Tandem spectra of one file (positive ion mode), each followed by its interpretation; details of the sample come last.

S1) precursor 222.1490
over 50% | 222.1486 [C13H20NO2+ (precursor)]
5 to 20% | 58.0656 [C3H8N+], 95.0855 [C7H11+], 105.0699 [C8H9+], 107.0853 [C8H11+], 119.0861 [C9H11+], 120.0803 [C8H10N+], 121.1009 [C9H13+], 149.0962 [C10H13O+ loss of C3H7NO], 163.0752 [C10H11O2+ loss of C3H9N], 178.1216 [C11H16NO+ loss of C2H4O], 199.9971, 204.1394
up to 5% | 52.0559, 65.9549, 108.0803 [C7H10N+]
What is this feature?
Ion formula probably C13H20NO2+. RT 153 s.

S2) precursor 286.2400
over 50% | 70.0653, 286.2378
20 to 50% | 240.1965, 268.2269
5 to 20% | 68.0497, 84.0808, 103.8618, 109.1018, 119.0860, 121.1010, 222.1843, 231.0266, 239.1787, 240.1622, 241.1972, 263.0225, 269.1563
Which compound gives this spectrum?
Small ions: 84.0808 C5H10N+, 70.0653 C4H8N+, 68.0497 C4H6N+. Possible markers: 84.0808 (lysine or pipecolate immonium), 70.0653 (proline immonium). Formula: undetermined. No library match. RT 206 s.

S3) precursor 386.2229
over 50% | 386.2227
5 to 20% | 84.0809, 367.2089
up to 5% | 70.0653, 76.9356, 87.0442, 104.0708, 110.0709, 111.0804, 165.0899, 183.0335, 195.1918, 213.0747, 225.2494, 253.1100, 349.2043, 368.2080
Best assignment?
Small ions: 111.0804 C7H11O+, 110.0709 C5H8N3+, 104.0708 C4H10NO2+, 87.0442 C4H7O2+, 84.0809 C5H10N+, 70.0653 C4H8N+. Possible markers: 110.0709 (histidine immonium), 84.0809 (lysine or pipecolate immonium). Formula: undetermined. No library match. RT 206 s.

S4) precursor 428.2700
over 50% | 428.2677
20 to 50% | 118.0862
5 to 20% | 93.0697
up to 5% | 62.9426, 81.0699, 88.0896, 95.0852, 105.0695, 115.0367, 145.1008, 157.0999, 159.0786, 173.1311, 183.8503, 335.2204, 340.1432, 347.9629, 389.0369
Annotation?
Small ions: 145.1008 C11H13+, 118.0862 C5H12NO2+, 105.0695 C8H9+, 95.0852 C7H11+, 93.0697 C7H9+, 81.0699 C6H9+. Formula: undetermined. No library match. RT 252 s.

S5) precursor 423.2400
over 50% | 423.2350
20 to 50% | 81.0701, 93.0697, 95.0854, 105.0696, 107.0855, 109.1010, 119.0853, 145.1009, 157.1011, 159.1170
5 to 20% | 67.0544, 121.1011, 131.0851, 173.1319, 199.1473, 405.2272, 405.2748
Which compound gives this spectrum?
Small ions: 173.1319 C13H17+, 159.1170 C12H15+, 157.1011 C12H13+, 145.1009 C11H13+, 131.0851 C10H11+, 121.1011 C9H13+, 119.0853 C9H11+, 109.1010 C8H13+, 107.0855 C8H11+, 105.0696 C8H9+, 95.0854 C7H11+, 93.0697 C7H9+, 81.0701 C6H9+, 67.0544 C5H7+. Formula: undetermined. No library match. RT 271 s.

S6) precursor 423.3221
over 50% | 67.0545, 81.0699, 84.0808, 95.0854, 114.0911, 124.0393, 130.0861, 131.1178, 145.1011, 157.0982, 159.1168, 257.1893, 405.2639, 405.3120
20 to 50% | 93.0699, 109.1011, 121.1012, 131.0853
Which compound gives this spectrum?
Precursor loses H2O to 405.3120. Small ions: 159.1168 C12H15+, 145.1011 C11H13+, 131.1178 C6H15N2O+, 131.0853 C10H11+, 130.0861 C6H12NO2+, 124.0393 C6H6NO2+, 121.1012 C9H13+, 114.0911 C6H12NO+, 109.1011 C8H13+, 95.0854 C7H11+, 93.0699 C7H9+, 84.0808 C5H10N+, 81.0699 C6H9+, 67.0545 C5H7+. Possible markers: 84.0808 (lysine or pipecolate immonium). Formula: undetermined. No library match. RT 292 s.

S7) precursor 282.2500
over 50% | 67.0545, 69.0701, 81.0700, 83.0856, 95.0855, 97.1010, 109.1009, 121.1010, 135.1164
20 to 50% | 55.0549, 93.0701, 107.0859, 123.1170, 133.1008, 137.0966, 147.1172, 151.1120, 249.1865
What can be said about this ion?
The ion is C18H33O2+. What was isolated is the M+1 isotope of that ion. RT 311 s.

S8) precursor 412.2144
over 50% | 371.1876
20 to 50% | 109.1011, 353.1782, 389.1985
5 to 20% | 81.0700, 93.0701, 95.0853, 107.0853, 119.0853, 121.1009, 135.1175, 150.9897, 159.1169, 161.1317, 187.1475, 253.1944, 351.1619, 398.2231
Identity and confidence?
Small ions: 161.1317 C12H17+, 159.1169 C12H15+, 121.1009 C9H13+, 119.0853 C9H11+, 109.1011 C8H13+, 107.0853 C8H11+, 95.0853 C7H11+, 93.0701 C7H9+, 81.0700 C6H9+. Formula: undetermined. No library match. RT 359 s.

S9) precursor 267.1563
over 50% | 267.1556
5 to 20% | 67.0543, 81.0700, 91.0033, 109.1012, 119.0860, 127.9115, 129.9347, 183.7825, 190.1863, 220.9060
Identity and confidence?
The ion is C13H24NaO4+. This ion alone may not settle the call. RT 367 s.

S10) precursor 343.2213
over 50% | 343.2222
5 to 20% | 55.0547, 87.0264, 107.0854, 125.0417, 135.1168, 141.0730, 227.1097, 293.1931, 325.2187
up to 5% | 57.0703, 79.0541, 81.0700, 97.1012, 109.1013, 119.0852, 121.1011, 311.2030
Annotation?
Small ions: 135.1168 C10H15+, 121.1011 C9H13+, 119.0852 C9H11+, 109.1013 C8H13+, 107.0854 C8H11+, 97.1012 C7H13+, 81.0700 C6H9+, 79.0541 C6H7+, 57.0703 C4H9+, 55.0547 C4H7+. Formula: undetermined. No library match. RT 401 s.

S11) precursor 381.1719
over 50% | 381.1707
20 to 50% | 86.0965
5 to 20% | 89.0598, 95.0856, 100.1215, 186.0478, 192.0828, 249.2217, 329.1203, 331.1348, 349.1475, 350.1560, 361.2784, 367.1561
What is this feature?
Small ions: 95.0856 C7H11+, 89.0598 C4H9O2+, 86.0965 C5H12N+. Possible markers: 89.0598 (polyethylene glycol unit), 86.0965 (leucine or isoleucine immonium). Formula: undetermined. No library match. RT 430 s.

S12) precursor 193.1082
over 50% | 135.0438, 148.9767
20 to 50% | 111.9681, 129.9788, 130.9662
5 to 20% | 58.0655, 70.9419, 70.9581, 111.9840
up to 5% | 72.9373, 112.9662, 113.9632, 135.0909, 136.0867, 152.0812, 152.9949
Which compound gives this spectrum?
Ion formula probably C9H13N4O+. This ion alone may not settle the call. Much of the strong signal is not assigned to this ion. RT 551 s.

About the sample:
Organism or sample type: Mus musculus
Mass spectrometer: Q Exactive
Preparation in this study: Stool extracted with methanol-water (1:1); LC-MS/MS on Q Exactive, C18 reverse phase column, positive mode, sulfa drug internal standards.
Extract: methanol-water (1:1)
Time: necropsy
Latitude and longitude as deposited: 42.06 N, 87.67 W
Treatment: MV
Strain: C57BL/6N
Sleep: ad libitum
Method: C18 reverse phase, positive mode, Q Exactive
Material: stool
Project: ONR Primary - Stool
Repository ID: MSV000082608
